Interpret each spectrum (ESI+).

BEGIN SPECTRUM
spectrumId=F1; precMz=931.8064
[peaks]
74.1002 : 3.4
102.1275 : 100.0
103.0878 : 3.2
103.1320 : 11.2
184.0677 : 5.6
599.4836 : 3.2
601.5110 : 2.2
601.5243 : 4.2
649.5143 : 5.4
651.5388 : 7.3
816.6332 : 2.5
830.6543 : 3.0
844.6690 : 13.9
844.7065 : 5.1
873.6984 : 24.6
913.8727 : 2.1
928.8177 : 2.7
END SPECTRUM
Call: Tentative composition C57H107N2O7+. This ion alone may not settle the call. Retention time: 613 s.
Peak assignments: m/z 102.1275 C6H16N+; m/z 649.5143 C38H69N2O6+; m/z 844.7065 C52H94NO7+ (loss of C5H13N)

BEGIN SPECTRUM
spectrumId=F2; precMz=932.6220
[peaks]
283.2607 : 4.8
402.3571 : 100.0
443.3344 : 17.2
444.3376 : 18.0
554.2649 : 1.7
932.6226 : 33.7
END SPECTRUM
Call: Tentative composition C49H91NO13P+. Retention time: 128 s.
Peak assignments: m/z 402.3571 C23H48NO4+; m/z 443.3344 C25H47O6+; m/z 932.6226 C49H91NO13P+ (precursor)

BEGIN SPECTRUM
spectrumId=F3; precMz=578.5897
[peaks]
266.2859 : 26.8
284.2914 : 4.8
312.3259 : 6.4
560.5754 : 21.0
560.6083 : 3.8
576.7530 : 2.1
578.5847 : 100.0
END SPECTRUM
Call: Tentative composition C38H76NO2+. This ion alone may not settle the call. Retention time: 491 s.

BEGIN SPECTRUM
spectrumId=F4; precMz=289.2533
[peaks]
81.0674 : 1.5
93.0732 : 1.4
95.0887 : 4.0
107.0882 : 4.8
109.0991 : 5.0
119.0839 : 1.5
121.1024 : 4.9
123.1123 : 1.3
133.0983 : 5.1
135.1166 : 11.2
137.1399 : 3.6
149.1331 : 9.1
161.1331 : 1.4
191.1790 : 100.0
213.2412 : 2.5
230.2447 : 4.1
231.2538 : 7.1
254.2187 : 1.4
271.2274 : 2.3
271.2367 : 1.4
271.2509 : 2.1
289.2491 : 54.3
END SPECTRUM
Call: Formula candidates: C20H33O+, score 0.69. If C20H33O+: fragments: 191.1790 C14H23+, 149.1331 C11H17+, 135.1166 C10H15+. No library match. Retention time: 127 s.

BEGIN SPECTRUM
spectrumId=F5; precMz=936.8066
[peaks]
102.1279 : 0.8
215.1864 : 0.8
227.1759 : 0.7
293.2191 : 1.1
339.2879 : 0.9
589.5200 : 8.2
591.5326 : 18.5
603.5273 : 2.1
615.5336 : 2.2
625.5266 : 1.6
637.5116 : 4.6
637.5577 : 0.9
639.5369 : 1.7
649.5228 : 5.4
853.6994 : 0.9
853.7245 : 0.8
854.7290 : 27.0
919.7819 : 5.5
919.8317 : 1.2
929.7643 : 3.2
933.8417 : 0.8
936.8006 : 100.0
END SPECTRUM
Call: Ion C60H106NO6+, likely [M+NH4]+ of C60H102O6; structure open. Class: Glycerolipids. This scan alone may not settle the call. Retention time: 623 s.
Peak assignments: m/z 589.5200 C38H69O4+; m/z 591.5326 C38H71O4+; m/z 615.5336 C40H71O4+; m/z 639.5369 C42H71O4+; m/z 649.5228 C39H71NO6+•; m/z 854.7290 C55H98O6+•; m/z 936.8006 C60H106NO6+ (precursor)

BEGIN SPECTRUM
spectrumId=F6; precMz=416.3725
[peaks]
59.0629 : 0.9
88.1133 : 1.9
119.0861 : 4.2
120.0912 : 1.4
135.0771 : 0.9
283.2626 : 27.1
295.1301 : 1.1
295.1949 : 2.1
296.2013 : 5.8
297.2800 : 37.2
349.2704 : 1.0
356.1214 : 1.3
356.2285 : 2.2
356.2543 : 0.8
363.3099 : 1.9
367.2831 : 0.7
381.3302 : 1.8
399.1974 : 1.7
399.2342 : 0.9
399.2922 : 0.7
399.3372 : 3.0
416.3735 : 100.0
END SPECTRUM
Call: By mass alone: 119.0861 C9H11+. Formula candidates: C24H50NO4+, score 0.48. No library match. Retention time: 143 s.

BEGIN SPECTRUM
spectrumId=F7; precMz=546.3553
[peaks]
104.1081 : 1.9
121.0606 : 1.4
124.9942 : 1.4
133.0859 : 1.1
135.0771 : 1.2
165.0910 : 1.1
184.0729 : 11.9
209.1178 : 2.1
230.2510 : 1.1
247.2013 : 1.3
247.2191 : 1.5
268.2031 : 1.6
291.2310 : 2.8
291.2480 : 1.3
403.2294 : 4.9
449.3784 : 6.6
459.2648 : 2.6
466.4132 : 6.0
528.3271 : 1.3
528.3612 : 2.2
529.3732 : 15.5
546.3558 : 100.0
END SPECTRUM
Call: Composition C28H53NO7P+; not identified further. This scan alone may not settle the call. Retention time: 95 s.

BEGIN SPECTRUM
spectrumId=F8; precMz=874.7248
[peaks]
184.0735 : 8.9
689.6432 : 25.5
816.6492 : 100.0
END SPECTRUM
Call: Probably PC 42:0, C50H100NO8P, as [M+H]+. Retention time: 485 s.
Peak assignments: m/z 184.0735 C5H15NO4P+; m/z 689.6432 C45H85O4+; m/z 816.6492 C46H91NO8P+ (loss of C4H10)

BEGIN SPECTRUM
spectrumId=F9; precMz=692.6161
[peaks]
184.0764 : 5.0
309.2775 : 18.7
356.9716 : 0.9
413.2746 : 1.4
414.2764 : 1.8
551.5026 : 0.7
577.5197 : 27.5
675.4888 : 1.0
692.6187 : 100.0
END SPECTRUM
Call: Formula candidates: C43H82NO5+, score 0.49. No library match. Retention time: 431 s.

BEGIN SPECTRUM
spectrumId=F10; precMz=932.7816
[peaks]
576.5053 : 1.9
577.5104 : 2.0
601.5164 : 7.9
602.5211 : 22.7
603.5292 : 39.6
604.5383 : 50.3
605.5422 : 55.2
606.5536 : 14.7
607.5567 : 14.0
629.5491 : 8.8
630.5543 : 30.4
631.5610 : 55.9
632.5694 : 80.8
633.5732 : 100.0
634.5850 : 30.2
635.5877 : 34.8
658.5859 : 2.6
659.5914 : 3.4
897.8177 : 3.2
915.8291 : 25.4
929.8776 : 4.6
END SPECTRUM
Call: Tentative composition C55H107NNaO8+. This ion alone may not settle the call. Retention time: 654 s.
Peak assignments: m/z 601.5164 C37H70NaO4+; m/z 603.5292 C37H72NaO4+; m/z 629.5491 C39H74NaO4+

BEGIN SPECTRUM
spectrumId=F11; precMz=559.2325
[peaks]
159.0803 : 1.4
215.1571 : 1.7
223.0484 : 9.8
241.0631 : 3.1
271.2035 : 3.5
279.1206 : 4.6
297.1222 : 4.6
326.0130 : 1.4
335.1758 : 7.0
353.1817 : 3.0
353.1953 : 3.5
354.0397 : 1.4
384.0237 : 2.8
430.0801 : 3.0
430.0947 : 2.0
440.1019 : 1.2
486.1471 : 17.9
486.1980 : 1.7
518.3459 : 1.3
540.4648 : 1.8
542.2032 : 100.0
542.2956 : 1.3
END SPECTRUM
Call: Losses from the precursor: NH3 to 542.2032. Formula candidates: C25H39N2O10S+, score 0.39. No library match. Retention time: 86 s.

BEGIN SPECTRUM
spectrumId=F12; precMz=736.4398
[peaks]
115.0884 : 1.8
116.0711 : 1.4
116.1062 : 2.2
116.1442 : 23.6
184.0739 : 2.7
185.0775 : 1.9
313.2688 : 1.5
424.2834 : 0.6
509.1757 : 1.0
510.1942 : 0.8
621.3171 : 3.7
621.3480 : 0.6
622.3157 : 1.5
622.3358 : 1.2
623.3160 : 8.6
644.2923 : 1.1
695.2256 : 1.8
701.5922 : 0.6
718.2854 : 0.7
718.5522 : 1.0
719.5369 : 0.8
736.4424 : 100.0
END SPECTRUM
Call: By mass alone: 116.1442 C7H18N+, 116.0711 C5H10NO2+. No formula scored well. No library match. Retention time: 288 s.

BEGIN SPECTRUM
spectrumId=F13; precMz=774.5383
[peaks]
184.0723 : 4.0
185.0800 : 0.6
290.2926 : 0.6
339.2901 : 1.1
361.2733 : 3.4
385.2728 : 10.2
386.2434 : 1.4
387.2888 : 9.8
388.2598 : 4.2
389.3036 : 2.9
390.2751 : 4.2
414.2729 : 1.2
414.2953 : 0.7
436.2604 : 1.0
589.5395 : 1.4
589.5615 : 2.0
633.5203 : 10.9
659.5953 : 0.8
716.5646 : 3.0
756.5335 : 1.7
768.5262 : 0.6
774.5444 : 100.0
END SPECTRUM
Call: Composition C45H77NO7P+; not identified further. Class: Glycerophospholipids. Retention time: 394 s.
Peak assignments: m/z 184.0723 C5H15NO4P+; m/z 185.0800 C9H13O4+; m/z 339.2901 C21H39O3+; m/z 361.2733 C23H37O3+; m/z 386.2434 C20H37NO4P+; m/z 387.2888 C25H39O3+; m/z 388.2598 C20H39NO4P+; m/z 389.3036 C25H41O3+; m/z 390.2751 C20H41NO4P+; m/z 414.2953 C19H45NO6P+; m/z 436.2604 C24H39NO4P+; m/z 756.5335 C45H75NO6P+ (loss of H2O); m/z 774.5444 C45H77NO7P+ (precursor)

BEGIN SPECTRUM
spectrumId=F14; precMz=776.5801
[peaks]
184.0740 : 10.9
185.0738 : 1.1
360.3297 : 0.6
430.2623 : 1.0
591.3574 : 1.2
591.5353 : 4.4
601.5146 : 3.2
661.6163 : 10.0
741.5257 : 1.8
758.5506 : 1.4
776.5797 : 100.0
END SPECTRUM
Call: Tentative composition C42H83NO9P+. This scan alone may not settle the call. Retention time: 303 s.
Peak assignments: m/z 184.0740 C5H15NO4P+; m/z 591.5353 C38H71O4+; m/z 601.5146 C39H69O4+; m/z 776.5797 C42H83NO9P+ (precursor)

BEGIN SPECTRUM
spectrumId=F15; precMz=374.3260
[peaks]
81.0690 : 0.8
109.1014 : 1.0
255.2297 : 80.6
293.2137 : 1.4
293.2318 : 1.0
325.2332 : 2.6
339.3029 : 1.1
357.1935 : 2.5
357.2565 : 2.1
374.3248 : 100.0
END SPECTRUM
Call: Tentative composition C21H44NO4+. This spectrum alone may not be enough to confirm it. Retention time: 79 s.

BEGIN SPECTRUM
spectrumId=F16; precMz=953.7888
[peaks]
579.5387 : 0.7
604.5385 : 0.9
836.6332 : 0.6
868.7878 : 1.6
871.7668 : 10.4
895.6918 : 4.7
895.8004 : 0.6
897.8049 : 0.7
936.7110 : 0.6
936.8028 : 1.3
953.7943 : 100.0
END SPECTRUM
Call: Tentative composition C59H110KO6+. Retention time: 658 s.
Peak assignments: m/z 868.7878 C57H104O5+•; m/z 871.7668 C58H104KO2+ (loss of CH6O4); m/z 897.8049 C57H110KO4+ (loss of C2O2); m/z 953.7943 C59H110KO6+ (precursor)

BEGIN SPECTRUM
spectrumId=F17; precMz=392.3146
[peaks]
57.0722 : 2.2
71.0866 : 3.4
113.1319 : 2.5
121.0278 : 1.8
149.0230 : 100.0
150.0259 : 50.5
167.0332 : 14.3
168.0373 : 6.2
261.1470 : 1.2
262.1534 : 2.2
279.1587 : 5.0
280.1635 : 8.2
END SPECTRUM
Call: Tentative composition C24H42NO3+. This spectrum alone may not be enough to confirm it. Retention time: 230 s.
Peak assignments: m/z 149.0230 C8H5O3+

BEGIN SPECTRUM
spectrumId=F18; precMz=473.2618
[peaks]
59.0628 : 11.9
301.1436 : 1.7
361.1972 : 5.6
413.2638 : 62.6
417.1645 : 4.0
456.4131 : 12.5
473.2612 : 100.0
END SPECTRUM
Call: Formula candidates: C30H37N2OS+, score 0.08. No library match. Retention time: 335 s.

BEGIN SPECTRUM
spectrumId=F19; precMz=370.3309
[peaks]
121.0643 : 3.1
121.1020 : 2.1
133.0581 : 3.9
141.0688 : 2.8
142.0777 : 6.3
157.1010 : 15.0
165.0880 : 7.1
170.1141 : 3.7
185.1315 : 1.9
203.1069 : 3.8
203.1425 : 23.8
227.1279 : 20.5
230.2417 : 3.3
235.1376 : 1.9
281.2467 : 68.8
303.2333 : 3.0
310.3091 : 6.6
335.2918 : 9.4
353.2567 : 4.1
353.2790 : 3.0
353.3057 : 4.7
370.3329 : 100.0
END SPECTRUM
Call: Tentative composition C22H44NO3+. Retention time: 101 s.
Peak assignments: m/z 121.0643 C8H9O+; m/z 157.1010 C12H13+; m/z 203.1425 C14H19O+; m/z 281.2467 C18H33O2+ (loss of C4H11NO); m/z 310.3091 C20H40NO+ (loss of C2H4O2); m/z 335.2918 C22H39O2+ (loss of H2O + NH3); m/z 353.3057 C22H41O3+ (loss of NH3); m/z 370.3329 C22H44NO3+ (precursor)

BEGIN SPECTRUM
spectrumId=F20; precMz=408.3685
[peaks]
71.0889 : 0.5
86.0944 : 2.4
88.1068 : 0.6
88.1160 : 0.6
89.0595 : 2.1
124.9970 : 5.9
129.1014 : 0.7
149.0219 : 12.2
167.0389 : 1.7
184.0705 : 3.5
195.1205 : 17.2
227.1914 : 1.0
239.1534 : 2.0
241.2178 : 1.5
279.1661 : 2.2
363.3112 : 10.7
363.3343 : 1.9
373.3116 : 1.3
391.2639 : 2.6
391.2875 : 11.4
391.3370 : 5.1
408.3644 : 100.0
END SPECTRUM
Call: Losses from the precursor: C2H7N to 363.3112. By mass alone: 89.0595 C4H9O2+. No formula scored well. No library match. Retention time: 109 s.

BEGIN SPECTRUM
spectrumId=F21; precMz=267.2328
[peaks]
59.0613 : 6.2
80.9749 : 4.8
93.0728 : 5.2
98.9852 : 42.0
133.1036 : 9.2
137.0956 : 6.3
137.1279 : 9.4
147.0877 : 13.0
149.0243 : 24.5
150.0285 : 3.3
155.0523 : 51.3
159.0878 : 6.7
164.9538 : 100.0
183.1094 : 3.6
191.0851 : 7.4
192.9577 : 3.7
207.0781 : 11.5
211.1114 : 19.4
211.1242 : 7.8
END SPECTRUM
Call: Tentative composition C17H31O2+. Possibly formed in the source. Retention time: 96 s.

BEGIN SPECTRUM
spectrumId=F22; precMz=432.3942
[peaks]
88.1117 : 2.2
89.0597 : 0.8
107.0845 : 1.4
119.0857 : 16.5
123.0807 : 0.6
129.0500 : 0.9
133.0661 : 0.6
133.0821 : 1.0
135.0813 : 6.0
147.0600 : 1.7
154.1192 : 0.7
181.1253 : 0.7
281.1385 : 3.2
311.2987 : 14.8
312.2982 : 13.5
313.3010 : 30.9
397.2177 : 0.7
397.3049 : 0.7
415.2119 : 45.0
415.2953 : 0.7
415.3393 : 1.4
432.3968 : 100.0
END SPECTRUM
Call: By mass alone: 135.0813 C9H11O+, 119.0857 C9H11+. No formula scored well. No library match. Retention time: 180 s.

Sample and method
Organism: Mus musculus
Treatment: high-fat diet plus streptozotocin
Material: sciatic nerve
Strain: C57BL/6
Time: 16 weeks of age
Dataset: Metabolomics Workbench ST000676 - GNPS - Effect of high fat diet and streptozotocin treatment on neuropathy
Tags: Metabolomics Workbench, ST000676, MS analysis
